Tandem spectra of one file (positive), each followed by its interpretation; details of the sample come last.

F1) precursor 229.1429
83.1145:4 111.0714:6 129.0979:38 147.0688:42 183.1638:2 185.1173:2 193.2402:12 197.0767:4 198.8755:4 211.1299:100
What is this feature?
Ion formula probably C12H21O4+. This scan alone may not settle the call. Eluted at 8.6 min.

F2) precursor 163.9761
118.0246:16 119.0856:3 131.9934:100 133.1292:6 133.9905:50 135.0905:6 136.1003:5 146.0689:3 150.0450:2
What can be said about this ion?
Likely inorganic or metal-containing ion. This scan alone may not settle the call. Estimated probability 0.74. Eluted at 8.6 min.

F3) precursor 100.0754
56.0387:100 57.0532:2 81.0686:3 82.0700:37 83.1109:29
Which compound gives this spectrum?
Ion formula probably C5H10NO+. Some main peaks are unassigned, so the spectrum may be mixed. Eluted at 8.6 min.

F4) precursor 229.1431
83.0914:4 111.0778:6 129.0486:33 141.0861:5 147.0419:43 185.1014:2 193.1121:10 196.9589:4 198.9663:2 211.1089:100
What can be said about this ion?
Ion formula probably C12H21O4+. This scan alone may not settle the call. Some main peaks are unassigned, so the spectrum may be mixed. Eluted at 8.6 min.

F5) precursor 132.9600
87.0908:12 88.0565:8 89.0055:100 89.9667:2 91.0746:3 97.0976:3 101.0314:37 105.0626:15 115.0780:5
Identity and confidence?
Likely inorganic or metal-containing ion. This scan alone may not settle the call. Estimated probability 0.78. Eluted at 8.6 min.

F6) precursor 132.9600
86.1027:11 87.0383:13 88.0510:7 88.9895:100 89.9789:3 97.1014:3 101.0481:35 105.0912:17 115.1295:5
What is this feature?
Likely inorganic or metal-containing ion. This scan alone may not settle the call. Estimated probability 0.78. Eluted at 8.6 min.

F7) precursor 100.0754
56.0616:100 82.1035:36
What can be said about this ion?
Ion formula probably C5H10NO+. Estimated probability 0.81. Eluted at 8.6 min.

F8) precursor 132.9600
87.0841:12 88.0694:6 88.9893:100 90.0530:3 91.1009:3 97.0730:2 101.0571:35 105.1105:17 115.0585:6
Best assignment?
Likely inorganic or metal-containing ion. This scan alone may not settle the call. Estimated probability 0.78. Eluted at 8.6 min.

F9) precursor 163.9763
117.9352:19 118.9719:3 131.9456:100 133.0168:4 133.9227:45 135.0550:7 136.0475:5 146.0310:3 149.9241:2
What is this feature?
Likely inorganic or metal-containing ion. This scan alone may not settle the call. Estimated probability 0.78. Eluted at 8.6 min.

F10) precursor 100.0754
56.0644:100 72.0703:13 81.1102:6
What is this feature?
Ion formula probably C5H10NO+. This scan alone may not settle the call. Some main peaks are unassigned, so the spectrum may be mixed. Eluted at 8.7 min.

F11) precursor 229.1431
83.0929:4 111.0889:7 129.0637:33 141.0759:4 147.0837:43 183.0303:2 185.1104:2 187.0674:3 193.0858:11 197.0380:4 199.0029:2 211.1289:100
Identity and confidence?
Ion formula probably C12H21O4+. This scan alone may not settle the call. Eluted at 8.6 min.

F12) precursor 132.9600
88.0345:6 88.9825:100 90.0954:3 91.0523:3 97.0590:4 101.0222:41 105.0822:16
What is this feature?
Likely inorganic or metal-containing ion. This scan alone may not settle the call. Estimated probability 0.78. Eluted at 8.7 min.

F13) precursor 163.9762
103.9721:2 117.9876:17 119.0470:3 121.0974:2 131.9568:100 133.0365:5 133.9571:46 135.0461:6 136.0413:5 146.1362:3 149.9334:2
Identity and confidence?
Likely inorganic or metal-containing ion. This scan alone may not settle the call. Estimated probability 0.76. Eluted at 8.6 min.

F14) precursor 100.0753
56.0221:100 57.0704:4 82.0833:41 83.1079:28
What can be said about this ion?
Ion formula probably C5H10NO+. Some main peaks are unassigned, so the spectrum may be mixed. Eluted at 8.6 min.

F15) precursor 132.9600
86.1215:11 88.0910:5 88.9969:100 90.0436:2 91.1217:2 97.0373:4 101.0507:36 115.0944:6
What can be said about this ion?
Likely inorganic or metal-containing ion. This scan alone may not settle the call. Estimated probability 0.78. Eluted at 8.6 min.

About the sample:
Organism or sample type: Homo sapiens
Mass spectrometer: LTQ Orbitrap Velos (Thermo Scientific)
Study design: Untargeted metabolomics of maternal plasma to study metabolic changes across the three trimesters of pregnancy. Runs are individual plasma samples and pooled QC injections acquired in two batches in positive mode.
Material: maternal plasma
Study: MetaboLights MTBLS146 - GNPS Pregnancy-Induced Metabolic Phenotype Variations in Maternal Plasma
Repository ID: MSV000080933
